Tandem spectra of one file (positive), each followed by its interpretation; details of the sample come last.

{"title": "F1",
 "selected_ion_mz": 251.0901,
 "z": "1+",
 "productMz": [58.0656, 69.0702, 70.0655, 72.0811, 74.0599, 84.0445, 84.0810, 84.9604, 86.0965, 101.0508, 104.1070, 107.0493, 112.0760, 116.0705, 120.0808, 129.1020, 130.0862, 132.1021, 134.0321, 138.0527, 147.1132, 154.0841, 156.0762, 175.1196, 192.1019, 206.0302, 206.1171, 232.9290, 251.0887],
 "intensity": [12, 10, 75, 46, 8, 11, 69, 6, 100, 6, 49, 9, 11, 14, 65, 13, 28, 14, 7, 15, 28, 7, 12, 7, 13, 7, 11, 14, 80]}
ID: By mass alone: 120.0808 C8H10N+, 116.0705 C5H10NO2+, 104.1070 C5H14NO+, 86.0965 C5H12N+, 84.0810 C5H10N+, 84.0445 C4H6NO+, 74.0599 C3H8NO+, 72.0811 C4H10N+, 70.0655 C4H8N+, 69.0702 C5H9+, 58.0656 C3H8N+. Formula: undetermined. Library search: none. It comes off at 0.9 min.

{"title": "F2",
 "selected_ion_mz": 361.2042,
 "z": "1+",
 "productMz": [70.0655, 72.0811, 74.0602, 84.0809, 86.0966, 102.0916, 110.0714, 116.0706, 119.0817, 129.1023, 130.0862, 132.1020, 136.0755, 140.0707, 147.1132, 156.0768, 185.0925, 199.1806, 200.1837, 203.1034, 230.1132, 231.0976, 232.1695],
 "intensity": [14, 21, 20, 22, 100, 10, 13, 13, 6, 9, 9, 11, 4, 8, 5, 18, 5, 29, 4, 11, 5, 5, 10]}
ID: By mass alone: 116.0706 C5H10NO2+, 86.0966 C5H12N+, 84.0809 C5H10N+, 74.0602 C3H8NO+, 72.0811 C4H10N+, 70.0655 C4H8N+. Formula: undetermined. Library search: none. It comes off at 1.0 min.

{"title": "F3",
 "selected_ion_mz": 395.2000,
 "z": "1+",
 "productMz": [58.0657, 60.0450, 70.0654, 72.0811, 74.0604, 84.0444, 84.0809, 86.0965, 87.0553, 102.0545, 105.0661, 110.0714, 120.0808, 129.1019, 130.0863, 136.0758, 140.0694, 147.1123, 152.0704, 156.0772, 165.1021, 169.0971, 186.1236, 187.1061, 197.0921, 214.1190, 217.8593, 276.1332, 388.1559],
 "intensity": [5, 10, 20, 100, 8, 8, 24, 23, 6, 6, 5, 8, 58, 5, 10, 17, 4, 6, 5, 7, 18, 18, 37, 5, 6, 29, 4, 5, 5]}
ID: By mass alone: 147.1123 C6H15N2O2+, 120.0808 C8H10N+, 102.0545 C4H8NO2+, 87.0553 C3H7N2O+, 86.0965 C5H12N+, 84.0809 C5H10N+, 84.0444 C4H6NO+, 74.0604 C3H8NO+, 72.0811 C4H10N+, 70.0654 C4H8N+, 60.0450 C2H6NO+. Formula: undetermined. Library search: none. It comes off at 1.0 min.

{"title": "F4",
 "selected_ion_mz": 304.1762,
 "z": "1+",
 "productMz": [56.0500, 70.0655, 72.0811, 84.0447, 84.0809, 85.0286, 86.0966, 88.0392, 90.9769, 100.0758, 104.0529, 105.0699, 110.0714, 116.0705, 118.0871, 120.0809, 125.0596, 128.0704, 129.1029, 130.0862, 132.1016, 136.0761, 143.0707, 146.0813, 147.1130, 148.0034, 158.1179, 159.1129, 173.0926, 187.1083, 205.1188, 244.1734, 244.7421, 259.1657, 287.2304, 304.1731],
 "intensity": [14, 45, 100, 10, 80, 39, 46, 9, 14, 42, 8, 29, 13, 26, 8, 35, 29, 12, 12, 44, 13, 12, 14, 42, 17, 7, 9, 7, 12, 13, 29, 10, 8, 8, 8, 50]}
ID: A weak lead: CAR 7:1;O2, C14H25NO6, [M+H]+. A better scan would help confirm this. It comes off at 1.1 min.
Peaks:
  304.1731 C14H26NO6+ (precursor)
  158.1179 C8H16NO2+ loss of C6H10O4
  146.0813 C6H12NO3+ loss of C8H14O3
  143.0707 C7H11O3+ loss of C7H15NO3
  136.0761 C8H10NO+ loss of C6H16O5
  132.1016 C6H14NO2+ loss of C8H12O4
  130.0862 C6H12NO2+ loss of C8H14O4
  128.0704 C6H10NO2+ loss of C8H16O4
  125.0596 C7H9O2+ loss of C7H17NO4
  120.0809 C8H10N+ loss of C6H16O6
  118.0871 C5H12NO2+ loss of C9H14O4
  116.0705 C5H10NO2+ loss of C9H16O4
  105.0699 C8H9+ loss of C6H17NO6
  100.0758 C5H10NO+
  88.0392 C3H6NO2+
  86.0966 C5H12N+
  85.0286 C4H5O2+
  84.0809 C5H10N+
  84.0447 C4H6NO+
  72.0811 C4H10N+
  70.0655 C4H8N+
  56.0500 C3H6N+

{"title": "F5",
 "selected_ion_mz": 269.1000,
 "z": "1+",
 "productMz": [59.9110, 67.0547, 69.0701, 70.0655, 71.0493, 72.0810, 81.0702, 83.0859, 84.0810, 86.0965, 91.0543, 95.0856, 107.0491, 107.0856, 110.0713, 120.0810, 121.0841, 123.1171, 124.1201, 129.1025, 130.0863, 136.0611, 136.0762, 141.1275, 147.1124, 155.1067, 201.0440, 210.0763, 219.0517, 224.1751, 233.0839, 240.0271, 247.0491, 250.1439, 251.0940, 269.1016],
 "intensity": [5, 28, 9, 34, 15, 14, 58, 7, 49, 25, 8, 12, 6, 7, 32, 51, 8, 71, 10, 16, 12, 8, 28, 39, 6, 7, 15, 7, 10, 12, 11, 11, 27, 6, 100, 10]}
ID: By mass alone: 147.1124 C6H15N2O2+, 136.0762 C8H10NO+, 120.0810 C8H10N+, 107.0856 C8H11+, 95.0856 C7H11+, 91.0543 C7H7+, 86.0965 C5H12N+, 84.0810 C5H10N+, 83.0859 C6H11+, 81.0702 C6H9+, 72.0810 C4H10N+, 70.0655 C4H8N+, 69.0701 C5H9+, 67.0547 C5H7+. Formula: undetermined. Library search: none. It comes off at 1.3 min.

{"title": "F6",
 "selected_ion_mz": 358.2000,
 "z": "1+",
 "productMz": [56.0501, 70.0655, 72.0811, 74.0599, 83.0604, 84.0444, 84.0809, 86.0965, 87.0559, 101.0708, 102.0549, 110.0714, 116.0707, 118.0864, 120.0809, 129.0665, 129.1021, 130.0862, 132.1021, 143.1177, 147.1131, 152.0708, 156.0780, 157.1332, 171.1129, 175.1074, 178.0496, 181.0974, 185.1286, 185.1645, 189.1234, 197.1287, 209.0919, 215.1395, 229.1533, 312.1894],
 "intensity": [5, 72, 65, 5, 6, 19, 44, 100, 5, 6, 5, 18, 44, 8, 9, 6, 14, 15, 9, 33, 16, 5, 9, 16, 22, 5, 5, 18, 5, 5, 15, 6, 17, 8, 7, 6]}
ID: Best ion formula, uncertain: C16H28N3O6+. This spectrum alone may not be enough to confirm it. It comes off at 1.4 min.
Peaks:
  229.1533 C11H21N2O3+ loss of C5H7NO3
  215.1395 C10H19N2O3+ loss of C6H9NO3
  209.0919 C10H13N2O3+ loss of C6H15NO3
  197.1287 C10H17N2O2+ loss of C6H11NO4
  189.1234 C8H17N2O3+ loss of C8H11NO3
  185.1645 C10H21N2O+ loss of C6H7NO5
  185.1286 C9H17N2O2+ loss of C7H11NO4
  181.0974 C9H13N2O2+ loss of C7H15NO4
  178.0496 C9H8NO3+ loss of C7H20N2O3
  175.1074 C7H15N2O3+ loss of C9H13NO3
  171.1129 C8H15N2O2+ loss of C8H13NO4
  157.1332 C8H17N2O+
  152.0708 C8H10NO2+
  147.1131 C6H15N2O2+
  143.1177 C7H15N2O+
  132.1021 C6H14NO2+
  130.0862 C6H12NO2+
  129.1021 C6H13N2O+
  129.0665 C5H9N2O2+
  120.0809 C8H10N+
  118.0864 C5H12NO2+
  116.0707 C5H10NO2+
  110.0714 C5H8N3+
  102.0549 C4H8NO2+
  101.0708 C4H9N2O+
  87.0559 C3H7N2O+
  86.0965 C5H12N+
  84.0809 C5H10N+
  84.0444 C4H6NO+
  83.0604 C4H7N2+
  74.0599 C3H8NO+
  72.0811 C4H10N+
  70.0655 C4H8N+
  56.0501 C3H6N+
Chance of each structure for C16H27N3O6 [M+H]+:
  Ile-Glu-Pro, CCC(C)C(N)C(=O)NC(CCC(=O)O)C(=O)N1CCCC1C(=O)O 14%
  Leu-Glu-Pro, CC(C)CC(N)C(=O)NC(CCC(=O)O)C(=O)N1CCCC1C(=O)O 4%
  other 82%

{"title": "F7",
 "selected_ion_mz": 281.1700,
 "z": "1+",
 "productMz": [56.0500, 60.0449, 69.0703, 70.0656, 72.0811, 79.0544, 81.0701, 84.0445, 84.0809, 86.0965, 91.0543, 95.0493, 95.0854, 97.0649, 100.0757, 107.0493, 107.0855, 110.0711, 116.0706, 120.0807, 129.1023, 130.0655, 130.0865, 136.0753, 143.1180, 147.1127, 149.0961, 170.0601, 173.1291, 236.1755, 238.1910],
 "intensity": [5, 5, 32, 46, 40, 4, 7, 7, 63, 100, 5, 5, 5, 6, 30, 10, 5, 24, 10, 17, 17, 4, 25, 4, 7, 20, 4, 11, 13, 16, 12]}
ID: By mass alone: 120.0807 C8H10N+, 116.0706 C5H10NO2+, 95.0854 C7H11+, 86.0965 C5H12N+, 84.0809 C5H10N+, 84.0445 C4H6NO+, 81.0701 C6H9+, 72.0811 C4H10N+, 70.0656 C4H8N+, 69.0703 C5H9+. Formula: undetermined. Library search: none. It comes off at 1.7 min.

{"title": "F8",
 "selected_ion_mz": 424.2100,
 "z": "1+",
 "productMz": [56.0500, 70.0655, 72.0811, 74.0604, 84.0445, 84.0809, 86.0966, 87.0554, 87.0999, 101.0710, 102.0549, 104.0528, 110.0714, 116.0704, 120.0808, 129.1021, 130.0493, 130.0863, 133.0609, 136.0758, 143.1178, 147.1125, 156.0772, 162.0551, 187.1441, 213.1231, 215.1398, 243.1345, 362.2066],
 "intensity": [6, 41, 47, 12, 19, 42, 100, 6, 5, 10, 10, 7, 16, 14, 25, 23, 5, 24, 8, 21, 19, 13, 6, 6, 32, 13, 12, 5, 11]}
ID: [M+H]+ of C20H29N3O7; a weak lead is Glu-Leu-Tyr, CC(C)CC(NC(=O)C(N)CCC(=O)O)C(=O)NC(Cc1ccc(O)cc1)C(=O)O or something close to it. It comes off at 1.9 min.
Peaks:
  362.2066 C19H28N3O4+ loss of CH2O3
  243.1345 C11H19N2O4+ loss of C9H11NO3
  215.1398 C10H19N2O3+
  213.1231 C10H17N2O3+
  187.1441 C9H19N2O2+
  162.0551 C9H8NO2+
  156.0772 C6H10N3O2+
  147.1125 C6H15N2O2+
  143.1178 C7H15N2O+
  136.0758 C8H10NO+
  133.0609 C4H9N2O3+
  130.0863 C6H12NO2+
  130.0493 C5H8NO3+
  129.1021 C6H13N2O+
  120.0808 C8H10N+
  116.0704 C5H10NO2+
  110.0714 C5H8N3+
  102.0549 C4H8NO2+
  101.0710 C4H9N2O+
  87.0554 C3H7N2O+
  86.0966 C5H12N+
  84.0809 C5H10N+
  84.0445 C4H6NO+
  74.0604 C3H8NO+
  72.0811 C4H10N+
  70.0655 C4H8N+
  56.0500 C3H6N+
Chance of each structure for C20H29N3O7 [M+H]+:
  Glu-Leu-Tyr, CC(C)CC(NC(=O)C(N)CCC(=O)O)C(=O)NC(Cc1ccc(O)cc1)C(=O)O 7%
  Leu-Glu-Tyr, CC(C)CC(N)C(=O)NC(CCC(=O)O)C(=O)NC(Cc1ccc(O)cc1)C(=O)O 5%
  Glu-Ile-Tyr, CCC(C)C(NC(=O)C(N)CCC(=O)O)C(=O)NC(Cc1ccc(O)cc1)C(=O)O 4%
  Ile-Glu-Tyr, CCC(C)C(N)C(=O)NC(CCC(=O)O)C(=O)NC(Cc1ccc(O)cc1)C(=O)O 3%
  other 81%

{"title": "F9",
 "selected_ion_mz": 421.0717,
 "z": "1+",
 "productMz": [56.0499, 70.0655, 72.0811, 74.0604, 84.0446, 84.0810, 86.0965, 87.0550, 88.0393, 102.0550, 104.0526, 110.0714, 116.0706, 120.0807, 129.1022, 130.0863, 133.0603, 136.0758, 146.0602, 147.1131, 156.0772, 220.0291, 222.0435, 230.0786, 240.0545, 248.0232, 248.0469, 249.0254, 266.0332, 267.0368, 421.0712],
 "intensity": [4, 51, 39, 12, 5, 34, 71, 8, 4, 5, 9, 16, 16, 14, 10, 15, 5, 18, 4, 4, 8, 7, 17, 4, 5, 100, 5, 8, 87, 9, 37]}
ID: By mass alone: 120.0807 C8H10N+, 116.0706 C5H10NO2+, 87.0550 C3H7N2O+, 86.0965 C5H12N+, 84.0810 C5H10N+, 74.0604 C3H8NO+, 72.0811 C4H10N+, 70.0655 C4H8N+. Formula: undetermined. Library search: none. It comes off at 2.0 min.

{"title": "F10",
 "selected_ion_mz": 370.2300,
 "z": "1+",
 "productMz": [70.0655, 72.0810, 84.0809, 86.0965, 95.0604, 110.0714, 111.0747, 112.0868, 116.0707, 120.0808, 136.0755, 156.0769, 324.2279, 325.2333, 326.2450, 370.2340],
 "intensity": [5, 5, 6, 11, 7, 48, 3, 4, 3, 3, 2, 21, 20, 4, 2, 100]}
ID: Ion C18H32N3O5+, likely [M+H]+ of C18H31N3O5; structure open. It comes off at 2.1 min.
Peaks:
  370.2340 C18H32N3O5+ (precursor)
  326.2450 C17H32N3O3+ loss of CO2
  324.2279 C17H30N3O3+ loss of CH2O2
  156.0769 C6H10N3O2+
  136.0755 C8H10NO+
  120.0808 C8H10N+
  116.0707 C5H10NO2+
  112.0868 C5H10N3+
  110.0714 C5H8N3+
  95.0604 C5H7N2+
  86.0965 C5H12N+
  84.0809 C5H10N+
  72.0810 C4H10N+
  70.0655 C4H8N+

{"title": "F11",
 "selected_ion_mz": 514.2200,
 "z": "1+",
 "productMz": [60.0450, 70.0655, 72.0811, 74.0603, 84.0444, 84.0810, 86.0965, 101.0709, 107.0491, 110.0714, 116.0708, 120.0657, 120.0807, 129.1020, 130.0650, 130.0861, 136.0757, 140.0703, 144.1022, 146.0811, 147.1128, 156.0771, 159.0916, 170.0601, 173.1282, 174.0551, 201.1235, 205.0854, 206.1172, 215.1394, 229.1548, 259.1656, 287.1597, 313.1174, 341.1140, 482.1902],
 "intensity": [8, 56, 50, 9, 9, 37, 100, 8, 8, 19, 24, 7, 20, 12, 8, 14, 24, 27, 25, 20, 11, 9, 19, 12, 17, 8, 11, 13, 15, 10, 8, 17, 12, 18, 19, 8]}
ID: By mass alone: 159.0916 C10H11N2+, 146.0811 C6H12NO3+, 130.0650 C9H8N+, 120.0807 C8H10N+, 120.0657 C4H10NO3+, 116.0708 C5H10NO2+, 101.0709 C4H9N2O+, 86.0965 C5H12N+, 84.0810 C5H10N+, 84.0444 C4H6NO+, 74.0603 C3H8NO+, 72.0811 C4H10N+, 70.0655 C4H8N+, 60.0450 C2H6NO+. Formula: undetermined. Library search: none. It comes off at 2.4 min.

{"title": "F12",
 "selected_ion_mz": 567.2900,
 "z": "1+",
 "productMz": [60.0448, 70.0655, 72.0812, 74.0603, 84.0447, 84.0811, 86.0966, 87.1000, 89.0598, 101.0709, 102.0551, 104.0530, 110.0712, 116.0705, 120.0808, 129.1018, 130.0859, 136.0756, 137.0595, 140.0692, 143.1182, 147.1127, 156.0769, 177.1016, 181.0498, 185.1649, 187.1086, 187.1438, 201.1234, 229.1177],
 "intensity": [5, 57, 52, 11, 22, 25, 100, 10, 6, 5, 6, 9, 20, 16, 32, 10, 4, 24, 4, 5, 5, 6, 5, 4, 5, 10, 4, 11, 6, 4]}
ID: By mass alone: 120.0808 C8H10N+, 116.0705 C5H10NO2+, 102.0551 C4H8NO2+, 101.0709 C4H9N2O+, 89.0598 C4H9O2+, 86.0966 C5H12N+, 84.0811 C5H10N+, 84.0447 C4H6NO+, 74.0603 C3H8NO+, 72.0812 C4H10N+, 70.0655 C4H8N+. Formula: undetermined. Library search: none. It comes off at 2.4 min.

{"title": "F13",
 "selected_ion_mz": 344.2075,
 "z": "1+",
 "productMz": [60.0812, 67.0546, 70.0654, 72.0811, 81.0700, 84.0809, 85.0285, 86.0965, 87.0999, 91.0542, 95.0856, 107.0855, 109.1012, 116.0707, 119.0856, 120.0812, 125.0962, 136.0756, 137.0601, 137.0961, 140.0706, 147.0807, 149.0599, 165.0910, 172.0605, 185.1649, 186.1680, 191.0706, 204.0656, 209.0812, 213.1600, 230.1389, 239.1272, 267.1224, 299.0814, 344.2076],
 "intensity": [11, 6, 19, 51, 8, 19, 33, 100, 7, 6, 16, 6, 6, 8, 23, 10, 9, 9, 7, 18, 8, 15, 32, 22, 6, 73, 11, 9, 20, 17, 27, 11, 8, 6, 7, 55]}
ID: A weak lead: CAR 10:2;O2, C17H29NO6, [M+H]+. It comes off at 2.5 min.
Peaks:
  344.2076 C17H30NO6+ (precursor)
  267.1224 C14H19O5+ loss of C3H11NO
  239.1272 C13H19O4+ loss of C4H11NO2
  230.1389 C11H20NO4+ loss of C6H10O2
  172.0605 C7H10NO4+ loss of C10H20O2
  165.0910 C10H13O2+ loss of C7H17NO4
  149.0599 C9H9O2+ loss of C8H21NO4
  147.0807 C10H11O+ loss of C7H19NO5
  140.0706 C7H10NO2+
  137.0961 C9H13O+
  137.0601 C8H9O2+
  136.0756 C8H10NO+
  125.0962 C8H13O+
  120.0812 C8H10N+
  119.0856 C9H11+
  116.0707 C5H10NO2+
  109.1012 C8H13+
  107.0855 C8H11+
  95.0856 C7H11+
  91.0542 C7H7+
  86.0965 C5H12N+
  85.0285 C4H5O2+
  84.0809 C5H10N+
  81.0700 C6H9+
  72.0811 C4H10N+
  70.0654 C4H8N+
  67.0546 C5H7+
  60.0812 C3H10N+

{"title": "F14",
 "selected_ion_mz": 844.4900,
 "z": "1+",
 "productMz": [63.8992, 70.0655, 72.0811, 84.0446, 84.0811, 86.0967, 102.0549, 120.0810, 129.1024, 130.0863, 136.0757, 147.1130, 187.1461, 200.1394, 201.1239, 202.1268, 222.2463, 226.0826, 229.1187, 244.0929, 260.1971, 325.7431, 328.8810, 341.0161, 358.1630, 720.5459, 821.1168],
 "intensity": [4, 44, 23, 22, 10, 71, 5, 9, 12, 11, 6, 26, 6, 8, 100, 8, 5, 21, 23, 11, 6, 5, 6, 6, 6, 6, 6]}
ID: By mass alone: 120.0810 C8H10N+, 102.0549 C4H8NO2+, 86.0967 C5H12N+, 84.0811 C5H10N+, 84.0446 C4H6NO+, 72.0811 C4H10N+, 70.0655 C4H8N+. Formula: undetermined. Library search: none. It comes off at 2.5 min.

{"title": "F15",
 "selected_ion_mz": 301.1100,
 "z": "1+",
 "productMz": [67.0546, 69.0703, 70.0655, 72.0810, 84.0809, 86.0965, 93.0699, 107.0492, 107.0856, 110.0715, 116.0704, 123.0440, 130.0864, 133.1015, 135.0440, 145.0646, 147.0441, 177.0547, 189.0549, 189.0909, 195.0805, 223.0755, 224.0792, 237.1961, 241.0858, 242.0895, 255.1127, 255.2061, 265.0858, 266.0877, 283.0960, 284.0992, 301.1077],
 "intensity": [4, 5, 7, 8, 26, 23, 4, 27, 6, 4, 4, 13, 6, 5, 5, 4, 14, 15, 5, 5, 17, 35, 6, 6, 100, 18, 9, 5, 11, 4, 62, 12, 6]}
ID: By mass alone: 107.0856 C8H11+, 86.0965 C5H12N+, 84.0809 C5H10N+, 72.0810 C4H10N+, 70.0655 C4H8N+, 69.0703 C5H9+. Formula: undetermined. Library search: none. It comes off at 2.6 min.

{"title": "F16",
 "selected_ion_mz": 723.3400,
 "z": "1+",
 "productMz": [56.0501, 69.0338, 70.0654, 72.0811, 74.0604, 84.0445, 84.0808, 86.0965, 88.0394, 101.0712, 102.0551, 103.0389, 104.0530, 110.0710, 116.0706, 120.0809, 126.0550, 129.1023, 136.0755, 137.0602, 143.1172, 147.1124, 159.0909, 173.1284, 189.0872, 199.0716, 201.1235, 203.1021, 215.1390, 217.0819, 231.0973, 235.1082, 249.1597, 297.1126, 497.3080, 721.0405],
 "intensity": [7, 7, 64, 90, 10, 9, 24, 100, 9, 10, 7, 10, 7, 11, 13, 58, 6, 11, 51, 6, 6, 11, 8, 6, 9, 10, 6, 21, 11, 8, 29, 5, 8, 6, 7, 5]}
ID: By mass alone: 147.1124 C6H15N2O2+, 120.0809 C8H10N+, 116.0706 C5H10NO2+, 103.0389 C4H7O3+, 102.0551 C4H8NO2+, 101.0712 C4H9N2O+, 88.0394 C3H6NO2+, 86.0965 C5H12N+, 84.0808 C5H10N+, 84.0445 C4H6NO+, 74.0604 C3H8NO+, 72.0811 C4H10N+, 70.0654 C4H8N+, 56.0501 C3H6N+. Formula: undetermined. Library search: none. It comes off at 2.7 min.

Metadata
Sample origin: Mus musculus
MS platform: Q Exactive
Preparation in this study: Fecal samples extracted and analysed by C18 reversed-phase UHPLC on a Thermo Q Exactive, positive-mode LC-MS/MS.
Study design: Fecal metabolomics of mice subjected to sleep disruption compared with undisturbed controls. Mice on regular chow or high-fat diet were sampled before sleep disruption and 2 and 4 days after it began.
Strain: C57BL/6N
Medium: regular chow diet
Time: day 2 of sleep disruption
Method: C18 RP UHPLC, Q Exactive, positive mode
Material: feces
Latitude and longitude as deposited: 42.06 N, 87.67 W
Treatment: control (no sleep disruption)
Title: ONR MouseStudy
